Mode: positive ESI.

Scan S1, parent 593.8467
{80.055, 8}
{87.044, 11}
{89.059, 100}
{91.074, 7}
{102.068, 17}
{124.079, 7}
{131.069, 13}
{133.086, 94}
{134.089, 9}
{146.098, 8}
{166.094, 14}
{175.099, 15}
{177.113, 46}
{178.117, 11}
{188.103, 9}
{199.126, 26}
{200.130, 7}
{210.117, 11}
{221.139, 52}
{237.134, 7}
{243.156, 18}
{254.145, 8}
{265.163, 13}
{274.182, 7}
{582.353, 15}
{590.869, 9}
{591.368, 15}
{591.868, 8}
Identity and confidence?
By mass alone: 89.059 C4H9O2+, 87.044 C4H7O2+. Commonly read as 89.059 (polyethylene glycol unit), though other structures fit. It comes off at 3.6 min.

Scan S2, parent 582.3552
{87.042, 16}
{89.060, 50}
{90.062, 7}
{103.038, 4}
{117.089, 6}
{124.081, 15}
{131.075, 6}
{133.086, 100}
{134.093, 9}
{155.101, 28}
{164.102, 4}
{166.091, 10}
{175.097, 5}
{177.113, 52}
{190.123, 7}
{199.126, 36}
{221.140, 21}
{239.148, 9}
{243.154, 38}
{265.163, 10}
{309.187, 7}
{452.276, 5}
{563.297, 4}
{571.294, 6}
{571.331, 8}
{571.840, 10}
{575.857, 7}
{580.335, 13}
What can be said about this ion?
By mass alone: 89.060 C4H9O2+. Commonly read as 89.060 (polyethylene glycol unit), though other structures fit. It comes off at 3.6 min.

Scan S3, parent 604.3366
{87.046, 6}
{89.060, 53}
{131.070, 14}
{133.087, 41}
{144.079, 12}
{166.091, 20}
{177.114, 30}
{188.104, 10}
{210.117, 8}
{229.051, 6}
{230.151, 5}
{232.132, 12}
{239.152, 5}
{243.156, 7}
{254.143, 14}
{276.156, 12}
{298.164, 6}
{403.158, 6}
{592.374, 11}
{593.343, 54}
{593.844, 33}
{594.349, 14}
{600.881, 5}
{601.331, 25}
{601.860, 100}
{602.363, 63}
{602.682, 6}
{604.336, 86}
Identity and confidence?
By mass alone: 89.060 C4H9O2+. Commonly read as 89.060 (polyethylene glycol unit), though other structures fit. It comes off at 3.6 min.

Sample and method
Source: Homo sapiens
Mass spectrometer: maXis
Study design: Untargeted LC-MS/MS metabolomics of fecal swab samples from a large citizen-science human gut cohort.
Material: feces
Clinical group: healthy
Extract: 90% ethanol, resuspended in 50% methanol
Title: AmericanGut3K dataset
MassIVE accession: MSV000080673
